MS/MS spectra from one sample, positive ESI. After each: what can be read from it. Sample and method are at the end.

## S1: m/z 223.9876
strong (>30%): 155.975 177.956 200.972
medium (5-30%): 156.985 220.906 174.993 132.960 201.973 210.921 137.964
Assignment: Reads as inorganic or metal-containing ion. Confidence 0.80. It comes off at 7.8 min.

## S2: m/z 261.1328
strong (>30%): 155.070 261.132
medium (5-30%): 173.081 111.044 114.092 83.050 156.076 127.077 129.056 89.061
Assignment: Probably not a sample metabolite as such: magnesium adduct ion, MgC12H19N3O2+. Confidence 0.65. It comes off at 7.7 min.

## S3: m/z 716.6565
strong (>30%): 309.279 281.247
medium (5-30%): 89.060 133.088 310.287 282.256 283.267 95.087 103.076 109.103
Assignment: Fragments with one fitting formula: 109.103 C8H13+, 103.076 C5H11O2+, 95.087 C7H11+, 89.060 C4H9O2+. It comes off at 8.0 min.

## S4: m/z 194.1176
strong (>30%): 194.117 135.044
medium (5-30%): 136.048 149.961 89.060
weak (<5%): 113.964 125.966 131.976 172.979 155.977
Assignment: Ion formula C11H16NO2+; adduct and structure open. This scan alone may not settle the call. Confidence 0.93. It comes off at 8.1 min.
Peaks:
m/z 135.044 C8H7O2+
m/z 194.117 C11H16NO2+ (precursor)

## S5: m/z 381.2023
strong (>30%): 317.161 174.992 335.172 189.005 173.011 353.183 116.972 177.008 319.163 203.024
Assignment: No annotation. It comes off at 7.8 min.

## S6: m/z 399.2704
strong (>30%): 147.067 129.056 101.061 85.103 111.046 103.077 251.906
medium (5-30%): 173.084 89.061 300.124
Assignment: Fragments with one fitting formula: 111.046 C6H7O2+, 103.077 C5H11O2+, 101.061 C5H9O2+, 89.061 C4H9O2+. It comes off at 7.4 min.

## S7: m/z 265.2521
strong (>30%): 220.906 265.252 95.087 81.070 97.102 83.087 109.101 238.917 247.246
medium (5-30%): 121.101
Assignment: Ion C18H33O+, likely [M+H-H2O]+ of C18H34O2; structure open. This scan alone may not settle the call. Confidence 0.75. It comes off at 7.7 min.
Peaks:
m/z 81.070 C6H9+
m/z 83.087 C6H11+
m/z 95.087 C7H11+
m/z 97.102 C7H13+
m/z 109.101 C8H13+
m/z 121.101 C9H13+
m/z 265.252 C18H33O+ (precursor)

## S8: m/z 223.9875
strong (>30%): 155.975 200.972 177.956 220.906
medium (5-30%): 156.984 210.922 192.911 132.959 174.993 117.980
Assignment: Reads as inorganic or metal-containing ion. Confidence 0.80. It comes off at 7.4 min.

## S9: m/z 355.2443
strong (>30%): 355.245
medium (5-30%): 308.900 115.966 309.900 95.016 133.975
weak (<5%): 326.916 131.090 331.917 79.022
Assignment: Ion formula C18H36NaO5+; adduct and structure open. Another ion of the same compound would help confirm this. It comes off at 7.4 min.

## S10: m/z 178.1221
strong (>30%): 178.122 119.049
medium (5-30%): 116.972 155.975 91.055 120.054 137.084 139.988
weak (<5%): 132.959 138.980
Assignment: Ion formula C11H16NO+; adduct and structure open. This scan alone may not settle the call. Confidence 0.96. It comes off at 8.2 min.
Peaks:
m/z 91.055 C7H7+
m/z 119.049 C8H7O+
m/z 137.084 C8H11NO+•
m/z 178.122 C11H16NO+ (precursor)
Ranked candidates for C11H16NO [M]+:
trimethyl-(4-methylbenzoyl)azanium, Cc1ccc(C(=O)[N+](C)(C)C)cc1, p=6%
(2-formylphenyl)methyl-trimethylazanium, C[N+](C)(C)Cc1ccccc1C=O, p=5%
[(E)-2-(4-hydroxyphenyl)ethenyl]-trimethylazanium, C[N+](C)(C)C=Cc1ccc(O)cc1, p=4%
something else, p=85%

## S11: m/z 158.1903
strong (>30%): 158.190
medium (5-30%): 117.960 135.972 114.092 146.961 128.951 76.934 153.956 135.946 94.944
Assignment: Reads as inorganic or metal-containing ion. This scan alone may not settle the call. Confidence 0.77. It comes off at 7.7 min.

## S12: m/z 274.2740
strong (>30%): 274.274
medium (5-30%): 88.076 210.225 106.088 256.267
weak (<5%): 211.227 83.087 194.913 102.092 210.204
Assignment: Ion formula C16H36NO2+; adduct and structure open. This scan alone may not settle the call. It comes off at 7.5 min.

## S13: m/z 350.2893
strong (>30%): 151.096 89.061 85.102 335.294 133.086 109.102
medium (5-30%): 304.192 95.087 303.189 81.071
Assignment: Ion C18H40NO5+, likely [M+NH4]+ of C18H36O5; structure open. This scan alone may not settle the call. Confidence 0.87. It comes off at 7.5 min.
Peaks:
m/z 81.071 C6H9+
m/z 85.102 C6H13+
m/z 95.087 C7H11+
m/z 109.102 C8H13+
m/z 151.096 C6H15O4+
Ranked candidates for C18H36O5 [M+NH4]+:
CCCCCCCCCCCOCCOCCOCCOC=O (in silico), p=12%
something else, p=88%

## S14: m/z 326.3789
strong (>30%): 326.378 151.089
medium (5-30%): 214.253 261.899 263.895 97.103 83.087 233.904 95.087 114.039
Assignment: Ion formula probably C22H48N+. The call may need more than this one scan. It comes off at 8.1 min.

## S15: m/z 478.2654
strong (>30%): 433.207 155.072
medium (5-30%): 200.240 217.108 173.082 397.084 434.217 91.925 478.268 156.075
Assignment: Mass differences fit C2H7N to 433.207. Formula candidates: C22H40NO10+ (score 0.34, explains 66%). It comes off at 7.9 min.

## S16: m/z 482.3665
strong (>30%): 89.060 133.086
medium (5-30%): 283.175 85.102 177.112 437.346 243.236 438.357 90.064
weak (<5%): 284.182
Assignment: Ion C24H52NO8+, likely [M+NH4]+ of C24H48O8; structure open. Class: Carboxylic acids and derivatives. Confidence 0.85. It comes off at 7.3 min.
Peaks:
m/z 85.102 C6H13+
m/z 89.060 C4H9O2+
m/z 133.086 C6H13O3+
m/z 177.112 C8H17O4+
m/z 283.175 C12H27O7+
m/z 437.346 C23H49O7+

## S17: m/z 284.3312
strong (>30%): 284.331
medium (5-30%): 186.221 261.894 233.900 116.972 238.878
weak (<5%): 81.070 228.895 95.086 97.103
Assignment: Ion formula probably C19H42N+. This scan alone may not settle the call. It comes off at 7.0 min.

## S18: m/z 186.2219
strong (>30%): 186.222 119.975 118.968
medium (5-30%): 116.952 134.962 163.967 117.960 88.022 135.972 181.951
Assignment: Ion formula probably C12H28N+. This scan alone may not settle the call. Some main peaks are unassigned, so the spectrum may be mixed. It comes off at 7.3 min.

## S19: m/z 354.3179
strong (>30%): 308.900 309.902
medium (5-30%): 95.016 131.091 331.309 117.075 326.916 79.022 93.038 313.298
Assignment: No annotation. It comes off at 7.2 min.

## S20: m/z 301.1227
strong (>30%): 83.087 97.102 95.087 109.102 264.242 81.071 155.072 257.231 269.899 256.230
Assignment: Fragments with one fitting formula: 109.102 C8H13+, 97.102 C7H13+, 95.087 C7H11+, 83.087 C6H11+, 81.071 C6H9+. Formula candidates: C13H21N2O4S+ (score 0.11, explains 55%). It comes off at 7.4 min.

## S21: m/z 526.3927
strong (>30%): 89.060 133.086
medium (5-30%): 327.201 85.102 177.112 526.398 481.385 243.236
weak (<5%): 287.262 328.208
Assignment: Ion formula probably C26H56NO9+. This scan alone may not settle the call. Confidence 0.63. It comes off at 7.2 min.
Peaks:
m/z 85.102 C6H13+
m/z 89.060 C4H9O2+
m/z 133.086 C6H13O3+
m/z 177.112 C8H17O4+
m/z 327.201 C14H31O8+
m/z 526.398 C26H56NO9+ (precursor)

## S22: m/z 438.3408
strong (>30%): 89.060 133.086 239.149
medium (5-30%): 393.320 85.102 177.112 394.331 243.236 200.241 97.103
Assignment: Mass differences fit CH3NO to 393.320. Fragments with one fitting formula: 97.103 C7H13+, 89.060 C4H9O2+, 85.102 C6H13+. Formula candidates: C22H48NO7+ (score 0.12, explains 78%). It comes off at 7.2 min.

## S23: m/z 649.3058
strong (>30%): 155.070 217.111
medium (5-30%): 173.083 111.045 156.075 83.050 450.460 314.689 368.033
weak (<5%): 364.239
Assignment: Fragments with one fitting formula: 111.045 C6H7O2+, 83.050 C5H7O+. It comes off at 7.6 min.

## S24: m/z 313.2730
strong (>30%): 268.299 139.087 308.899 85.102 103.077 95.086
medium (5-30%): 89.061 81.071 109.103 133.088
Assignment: Fragments with one fitting formula: 109.103 C8H13+, 103.077 C5H11O2+, 95.086 C7H11+, 89.061 C4H9O2+, 85.102 C6H13+, 81.071 C6H9+. It comes off at 7.7 min.

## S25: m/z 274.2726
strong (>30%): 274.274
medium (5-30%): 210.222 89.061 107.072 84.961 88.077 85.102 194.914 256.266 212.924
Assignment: Ion formula probably C16H36NO2+. This scan alone may not settle the call. Confidence 0.81. It comes off at 7.1 min.
Peaks:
m/z 85.102 C6H13+
m/z 88.077 C4H10NO+
m/z 210.222 C14H28N+
m/z 256.266 C16H34NO+
m/z 274.274 C16H36NO2+ (precursor)
Ranked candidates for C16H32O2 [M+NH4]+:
Palmitic acid, CCCCCCCCCCCCCCCC(=O)O, p=28%
something else, p=72%

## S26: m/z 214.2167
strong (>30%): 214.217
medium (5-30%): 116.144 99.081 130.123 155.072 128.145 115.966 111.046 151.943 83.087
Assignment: Ion C13H28NO+, likely [M+H]+ of C13H27NO; structure open. This scan alone may not settle the call. Confidence 0.91. It comes off at 8.0 min.
Peaks:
m/z 83.087 C6H11+
m/z 99.081 C6H11O+
m/z 116.144 C7H18N+
m/z 128.145 C8H18N+
m/z 130.123 C7H16NO+
m/z 214.217 C13H28NO+ (precursor)

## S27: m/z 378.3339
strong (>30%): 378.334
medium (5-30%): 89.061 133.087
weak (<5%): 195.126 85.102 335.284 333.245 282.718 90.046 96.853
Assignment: Ion C22H45NNaO2+, likely [M+Na]+ of C22H45NO2; structure open. Another ion of the same compound would help confirm this. Confidence 0.81. It comes off at 7.6 min.
Peaks:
m/z 85.102 C6H13+
m/z 378.334 C22H45NNaO2+ (precursor)

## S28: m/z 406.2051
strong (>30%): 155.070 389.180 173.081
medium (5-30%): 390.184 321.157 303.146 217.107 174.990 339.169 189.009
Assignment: Tentatively 1,4,7,14,17-pentaoxacyclotricosane-8,13,18,23-tetrone, O=C1CCCCC(=O)OCCOC(=O)CCCCC(=O)OCCOCCO1 or a related isomer (C18H28O9, [M+NH4]+). Class: Carboxylic acids and derivatives. Confidence 0.52. It comes off at 7.5 min.
Peaks:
m/z 155.070 C8H11O3+
m/z 173.081 C8H13O4+
m/z 217.107 C10H17O5+
m/z 303.146 C14H23O7+
m/z 321.157 C14H25O8+
m/z 389.180 C18H29O9+
Ranked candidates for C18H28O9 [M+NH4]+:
1,4,7,14,17-pentaoxacyclotricosane-8,13,18,23-tetrone, O=C1CCCCC(=O)OCCOC(=O)CCCCC(=O)OCCOCCO1, p=36%
something else, p=64%

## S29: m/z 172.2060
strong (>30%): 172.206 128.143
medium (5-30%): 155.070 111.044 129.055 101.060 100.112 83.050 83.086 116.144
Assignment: Ion formula probably C11H26N+. The call may need more than this one scan. It comes off at 7.5 min.

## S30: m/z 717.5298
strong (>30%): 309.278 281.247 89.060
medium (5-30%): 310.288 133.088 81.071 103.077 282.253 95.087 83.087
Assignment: Fragments with one fitting formula: 103.077 C5H11O2+, 95.087 C7H11+, 89.060 C4H9O2+, 83.087 C6H11+, 81.071 C6H9+. It comes off at 8.1 min.

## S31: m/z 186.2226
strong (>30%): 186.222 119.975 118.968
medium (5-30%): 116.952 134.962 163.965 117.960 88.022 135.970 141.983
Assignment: Ion formula probably C12H28N+. This scan alone may not settle the call. Some main peaks are unassigned, so the spectrum may be mixed. It comes off at 7.7 min.

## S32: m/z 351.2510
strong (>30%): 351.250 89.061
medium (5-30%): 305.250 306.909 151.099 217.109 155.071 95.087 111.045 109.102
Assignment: Ion C19H36NaO4+, likely [M+Na]+ of C19H36O4; structure open. This scan alone may not settle the call. Confidence 0.72. It comes off at 7.7 min.
Peaks:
m/z 95.087 C7H11+
m/z 109.102 C8H13+
m/z 111.045 C6H7O2+
m/z 155.071 C8H11O3+
m/z 351.250 C19H36NaO4+ (precursor)

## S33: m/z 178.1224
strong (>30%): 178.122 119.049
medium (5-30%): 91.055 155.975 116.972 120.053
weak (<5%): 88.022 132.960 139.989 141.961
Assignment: Ion formula C11H16NO+; adduct and structure open. This scan alone may not settle the call. Confidence 0.97. It comes off at 7.1 min.
Peaks:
m/z 91.055 C7H7+
m/z 119.049 C8H7O+
m/z 178.122 C11H16NO+ (precursor)

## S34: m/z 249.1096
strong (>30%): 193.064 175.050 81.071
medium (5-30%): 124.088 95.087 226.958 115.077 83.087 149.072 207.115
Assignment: Fragments with one fitting formula: 115.077 C6H11O2+, 95.087 C7H11+, 83.087 C6H11+, 81.071 C6H9+. It comes off at 7.0 min.

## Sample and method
Organism or sample type: Homo sapiens
Acquired on: Q Exactive
Study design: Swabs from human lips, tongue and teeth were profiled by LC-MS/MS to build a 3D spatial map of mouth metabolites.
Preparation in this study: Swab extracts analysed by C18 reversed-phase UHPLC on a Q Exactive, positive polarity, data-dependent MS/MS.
Material: mouth swab
Method: C18 RP-UHPLC, Q Exactive, positive mode
Data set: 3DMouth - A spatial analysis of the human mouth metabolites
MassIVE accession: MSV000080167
